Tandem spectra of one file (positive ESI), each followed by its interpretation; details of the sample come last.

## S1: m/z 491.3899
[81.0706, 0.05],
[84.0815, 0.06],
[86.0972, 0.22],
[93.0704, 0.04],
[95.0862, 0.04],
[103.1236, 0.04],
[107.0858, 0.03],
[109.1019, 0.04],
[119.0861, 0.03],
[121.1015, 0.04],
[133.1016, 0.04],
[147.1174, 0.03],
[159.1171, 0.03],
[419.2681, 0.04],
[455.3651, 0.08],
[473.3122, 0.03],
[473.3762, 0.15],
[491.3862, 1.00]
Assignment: Fragments with one fitting formula: 159.1171 C12H15+, 147.1174 C11H15+, 133.1016 C10H13+, 121.1015 C9H13+, 119.0861 C9H11+, 109.1019 C8H13+, 107.0858 C8H11+, 103.1236 C5H15N2+, 95.0862 C7H11+, 93.0704 C7H9+, 86.0972 C5H12N+, 84.0815 C5H10N+, 81.0706 C6H9+. Commonly read as 86.0972 (leucine or isoleucine immonium), 84.0815 (lysine or pipecolate immonium), though other structures fit. It comes off at 338 s.

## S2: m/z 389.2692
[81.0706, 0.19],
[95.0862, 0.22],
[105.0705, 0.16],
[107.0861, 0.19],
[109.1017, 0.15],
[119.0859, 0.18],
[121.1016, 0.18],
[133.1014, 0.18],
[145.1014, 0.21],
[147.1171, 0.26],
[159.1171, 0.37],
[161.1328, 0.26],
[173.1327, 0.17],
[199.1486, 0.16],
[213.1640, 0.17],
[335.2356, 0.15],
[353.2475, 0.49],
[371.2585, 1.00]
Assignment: Ion formula C24H37O4+; adduct and structure open. Likely class: Steroids and steroid derivatives. This scan alone may not settle the call. It comes off at 338 s.
Annotated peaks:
  81.0706 C6H9+
  95.0862 C7H11+
  105.0705 C8H9+
  107.0861 C8H11+
  109.1017 C8H13+
  119.0859 C9H11+
  121.1016 C9H13+
  133.1014 C10H13+
  145.1014 C11H13+
  147.1171 C11H15+
  159.1171 C12H15+
  161.1328 C12H17+
  173.1327 C13H17+
  199.1486 C15H19+
  213.1640 C16H21+
  353.2475 C24H33O2+ (2 H2O lost)
  371.2585 C24H35O3+ (H2O lost)

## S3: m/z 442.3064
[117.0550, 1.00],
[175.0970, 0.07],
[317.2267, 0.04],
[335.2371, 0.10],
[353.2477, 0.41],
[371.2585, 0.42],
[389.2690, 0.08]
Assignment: Tentative formulas, best first: C26H40N3O3+ (92% of fragment height). Top candidate: [M+H]+ of C26H39N3O3. Under C26H40N3O3+: fragments: 371.2585 C24H35O3+, 353.2477 C24H33O2+, 335.2371 C24H31O+, 317.2267 C24H29+, 117.0550 C5H9O3+. It comes off at 343 s.

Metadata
Organism or sample type: Mus musculus
MS platform: Q Exactive
Study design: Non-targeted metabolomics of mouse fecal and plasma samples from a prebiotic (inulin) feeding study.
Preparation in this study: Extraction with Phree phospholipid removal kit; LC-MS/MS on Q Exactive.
Material: feces
Treatment: inulin prebiotic
Extract: Phree phospholipid removal kit
Project: Plasma and Fecal Samples
Tags: metabolomics, plasma
MassIVE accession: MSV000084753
